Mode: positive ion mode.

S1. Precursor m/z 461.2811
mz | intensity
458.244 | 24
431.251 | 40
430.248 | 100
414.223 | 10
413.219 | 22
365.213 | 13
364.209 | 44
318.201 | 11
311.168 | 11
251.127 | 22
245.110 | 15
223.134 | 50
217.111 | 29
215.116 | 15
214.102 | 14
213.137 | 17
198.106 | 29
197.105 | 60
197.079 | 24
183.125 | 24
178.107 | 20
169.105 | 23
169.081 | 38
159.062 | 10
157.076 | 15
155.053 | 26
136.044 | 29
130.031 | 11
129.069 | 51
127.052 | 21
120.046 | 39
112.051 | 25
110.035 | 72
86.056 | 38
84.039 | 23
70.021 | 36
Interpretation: Low-mass fragments fit 157.076 C10H9N2+, 129.069 C10H9+, 110.035 C4H4N3O+. No confident formula. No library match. RT 177 s.

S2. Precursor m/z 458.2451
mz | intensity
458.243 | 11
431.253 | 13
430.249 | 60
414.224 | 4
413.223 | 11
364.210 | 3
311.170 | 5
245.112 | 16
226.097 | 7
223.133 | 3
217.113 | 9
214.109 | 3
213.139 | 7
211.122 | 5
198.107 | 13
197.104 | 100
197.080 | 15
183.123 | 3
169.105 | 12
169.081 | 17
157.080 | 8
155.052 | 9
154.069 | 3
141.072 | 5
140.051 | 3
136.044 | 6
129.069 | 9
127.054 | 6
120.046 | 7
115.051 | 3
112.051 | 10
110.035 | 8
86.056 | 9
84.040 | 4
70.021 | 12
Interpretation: Mass differences fit CO to 430.249, CH3NO to 413.223. Low-mass fragments fit 129.069 C10H9+, 127.054 C10H7+. No confident formula. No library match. RT 180 s.

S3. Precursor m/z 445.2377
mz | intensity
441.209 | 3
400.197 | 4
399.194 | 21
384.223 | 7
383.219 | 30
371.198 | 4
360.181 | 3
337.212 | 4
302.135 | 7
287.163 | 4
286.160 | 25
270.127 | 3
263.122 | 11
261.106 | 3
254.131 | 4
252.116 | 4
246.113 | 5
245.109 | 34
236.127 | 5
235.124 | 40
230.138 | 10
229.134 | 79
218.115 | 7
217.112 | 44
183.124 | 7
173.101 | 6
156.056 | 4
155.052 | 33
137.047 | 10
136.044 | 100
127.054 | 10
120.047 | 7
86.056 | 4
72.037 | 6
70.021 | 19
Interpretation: Probably not a sample metabolite as such: magnesium adduct ion, MgC17H38N2O8Na+. RT 203 s.

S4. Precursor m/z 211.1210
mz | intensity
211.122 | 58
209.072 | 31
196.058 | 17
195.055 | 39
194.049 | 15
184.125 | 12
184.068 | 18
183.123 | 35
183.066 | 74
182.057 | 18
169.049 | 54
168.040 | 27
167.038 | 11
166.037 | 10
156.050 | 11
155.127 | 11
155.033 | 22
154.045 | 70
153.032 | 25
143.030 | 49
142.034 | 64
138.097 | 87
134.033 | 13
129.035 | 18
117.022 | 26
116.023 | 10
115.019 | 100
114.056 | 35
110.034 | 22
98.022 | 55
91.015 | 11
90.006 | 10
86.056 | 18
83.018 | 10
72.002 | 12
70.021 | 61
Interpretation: No confident formula. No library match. RT 226 s.

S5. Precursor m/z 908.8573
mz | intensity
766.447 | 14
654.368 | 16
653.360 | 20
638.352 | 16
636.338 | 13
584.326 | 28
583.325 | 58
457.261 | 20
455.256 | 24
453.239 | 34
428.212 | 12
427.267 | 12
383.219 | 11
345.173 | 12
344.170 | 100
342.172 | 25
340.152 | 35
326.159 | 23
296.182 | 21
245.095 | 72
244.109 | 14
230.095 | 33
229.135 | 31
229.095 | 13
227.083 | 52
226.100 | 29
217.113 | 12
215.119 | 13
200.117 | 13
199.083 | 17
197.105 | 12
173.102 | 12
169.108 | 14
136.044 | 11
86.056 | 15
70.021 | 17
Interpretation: Low-mass fragments fit 169.108 C7H13N4O+. No confident formula. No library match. RT 227 s.

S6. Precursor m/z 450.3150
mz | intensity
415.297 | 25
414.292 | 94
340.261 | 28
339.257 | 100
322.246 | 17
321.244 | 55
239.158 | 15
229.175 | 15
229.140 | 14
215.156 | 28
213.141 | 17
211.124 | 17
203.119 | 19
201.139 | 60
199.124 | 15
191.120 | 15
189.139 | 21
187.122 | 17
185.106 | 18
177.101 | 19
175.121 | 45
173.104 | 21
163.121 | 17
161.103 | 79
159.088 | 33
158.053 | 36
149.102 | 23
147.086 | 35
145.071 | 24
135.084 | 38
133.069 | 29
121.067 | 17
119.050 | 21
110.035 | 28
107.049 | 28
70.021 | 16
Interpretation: Mass differences fit 2 H2O to 414.292. Low-mass fragments fit 107.049 C7H7O+. No confident formula. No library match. RT 232 s.

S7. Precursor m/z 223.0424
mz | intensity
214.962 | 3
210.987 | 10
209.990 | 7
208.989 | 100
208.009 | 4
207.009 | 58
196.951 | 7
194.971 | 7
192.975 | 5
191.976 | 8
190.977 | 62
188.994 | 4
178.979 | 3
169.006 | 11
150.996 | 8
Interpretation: Reads as inorganic or metal-containing ion. A better scan would help confirm this. RT 240 s.

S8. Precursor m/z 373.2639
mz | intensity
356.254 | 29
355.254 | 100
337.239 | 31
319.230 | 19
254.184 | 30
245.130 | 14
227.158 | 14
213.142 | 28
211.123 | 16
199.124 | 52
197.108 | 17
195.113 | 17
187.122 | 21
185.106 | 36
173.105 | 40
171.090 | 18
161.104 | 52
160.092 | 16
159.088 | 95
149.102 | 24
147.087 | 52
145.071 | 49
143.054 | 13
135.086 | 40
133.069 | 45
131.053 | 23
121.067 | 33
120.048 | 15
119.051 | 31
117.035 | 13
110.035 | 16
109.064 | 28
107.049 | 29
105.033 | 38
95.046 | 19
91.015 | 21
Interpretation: Low-mass fragments fit 110.035 C4H4N3O+, 107.049 C7H7O+. No confident formula. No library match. RT 243 s.

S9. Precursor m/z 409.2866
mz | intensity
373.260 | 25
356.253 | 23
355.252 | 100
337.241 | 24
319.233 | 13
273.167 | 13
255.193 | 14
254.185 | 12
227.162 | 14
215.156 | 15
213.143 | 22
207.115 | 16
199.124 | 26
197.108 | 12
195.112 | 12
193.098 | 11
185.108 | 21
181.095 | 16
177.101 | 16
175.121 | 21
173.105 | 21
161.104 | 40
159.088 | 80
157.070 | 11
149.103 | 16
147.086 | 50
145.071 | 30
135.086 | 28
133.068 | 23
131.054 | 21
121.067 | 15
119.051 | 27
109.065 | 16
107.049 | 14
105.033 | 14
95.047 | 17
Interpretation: Low-mass fragments fit 109.065 C7H9O+, 107.049 C7H7O+. No confident formula. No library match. RT 245 s.

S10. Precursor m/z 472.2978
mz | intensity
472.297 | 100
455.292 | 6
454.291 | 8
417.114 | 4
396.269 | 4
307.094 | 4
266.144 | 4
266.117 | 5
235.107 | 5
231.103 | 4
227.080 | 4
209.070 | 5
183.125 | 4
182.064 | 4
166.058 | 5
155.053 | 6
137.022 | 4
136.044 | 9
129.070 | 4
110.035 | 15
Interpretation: Low-mass fragments fit 129.070 C10H9+, 110.035 C4H4N3O+. No confident formula. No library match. RT 252 s.

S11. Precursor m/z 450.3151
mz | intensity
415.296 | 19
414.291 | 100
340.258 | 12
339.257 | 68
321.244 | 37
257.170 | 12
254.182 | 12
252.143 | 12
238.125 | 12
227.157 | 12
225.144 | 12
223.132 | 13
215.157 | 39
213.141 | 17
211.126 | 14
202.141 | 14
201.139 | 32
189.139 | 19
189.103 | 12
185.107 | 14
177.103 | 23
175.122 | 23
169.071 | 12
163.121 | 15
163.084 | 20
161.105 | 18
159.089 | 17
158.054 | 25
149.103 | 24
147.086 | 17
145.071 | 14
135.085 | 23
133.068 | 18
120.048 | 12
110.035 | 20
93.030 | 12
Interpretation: Low-mass fragments fit 110.035 C4H4N3O+. No confident formula. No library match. RT 253 s.

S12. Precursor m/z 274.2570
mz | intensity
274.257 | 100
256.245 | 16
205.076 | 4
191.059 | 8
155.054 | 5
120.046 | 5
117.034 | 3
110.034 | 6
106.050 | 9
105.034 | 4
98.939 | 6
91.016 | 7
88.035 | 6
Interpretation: Mass differences fit H2O to 256.245. No confident formula. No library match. RT 256 s.

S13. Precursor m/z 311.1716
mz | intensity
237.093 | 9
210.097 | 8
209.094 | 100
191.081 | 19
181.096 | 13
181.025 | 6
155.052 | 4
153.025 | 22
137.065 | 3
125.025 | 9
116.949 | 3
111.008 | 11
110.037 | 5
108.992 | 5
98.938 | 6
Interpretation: Low-mass fragments fit 111.008 C5H3O3+. Tentative formulas, best first: C14H23N4O4+ (score 0.12, explains 46%). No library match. RT 258 s.

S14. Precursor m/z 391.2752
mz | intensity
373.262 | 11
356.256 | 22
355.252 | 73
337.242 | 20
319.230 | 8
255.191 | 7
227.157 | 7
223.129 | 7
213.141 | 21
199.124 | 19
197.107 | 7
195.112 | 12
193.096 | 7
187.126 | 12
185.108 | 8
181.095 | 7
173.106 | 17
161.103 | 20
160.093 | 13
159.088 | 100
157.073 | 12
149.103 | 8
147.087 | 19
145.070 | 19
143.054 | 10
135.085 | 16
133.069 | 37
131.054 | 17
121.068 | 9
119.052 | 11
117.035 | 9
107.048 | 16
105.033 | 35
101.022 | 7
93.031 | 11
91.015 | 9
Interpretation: Mass differences fit 2 H2O to 355.252, 3 H2O to 337.242. Low-mass fragments fit 101.022 C4H5O3+. No confident formula. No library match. RT 259 s.

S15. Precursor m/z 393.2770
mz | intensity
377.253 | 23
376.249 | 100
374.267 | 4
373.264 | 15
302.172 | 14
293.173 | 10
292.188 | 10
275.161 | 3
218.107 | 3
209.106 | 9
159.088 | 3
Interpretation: Mass differences fit NH3 to 376.249. Tentative formulas, best first: C22H37N2O4+ (score 0.40, explains 25%). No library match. RT 265 s.

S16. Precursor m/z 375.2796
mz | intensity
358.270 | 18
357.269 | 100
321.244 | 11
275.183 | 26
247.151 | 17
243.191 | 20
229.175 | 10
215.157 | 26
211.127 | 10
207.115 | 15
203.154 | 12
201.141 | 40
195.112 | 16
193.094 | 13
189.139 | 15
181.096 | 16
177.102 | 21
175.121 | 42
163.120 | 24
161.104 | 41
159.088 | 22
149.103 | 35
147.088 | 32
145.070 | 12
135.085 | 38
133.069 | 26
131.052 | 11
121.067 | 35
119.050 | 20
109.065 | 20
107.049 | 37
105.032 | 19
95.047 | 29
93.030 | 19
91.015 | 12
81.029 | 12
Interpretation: Mass differences fit H2O to 357.269. Low-mass fragments fit 109.065 C7H9O+, 107.049 C7H7O+. No confident formula. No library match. RT 276 s.

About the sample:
Mass spectrometer: impact HD
Preparation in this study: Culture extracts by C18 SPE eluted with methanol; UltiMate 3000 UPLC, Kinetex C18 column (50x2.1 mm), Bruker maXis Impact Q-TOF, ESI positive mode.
Material: bacterial culture extract
Time: 96 h
Run type: medium control
Medium: BHI
Title: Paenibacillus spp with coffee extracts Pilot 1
Keywords: Paenibacillus, Coffee
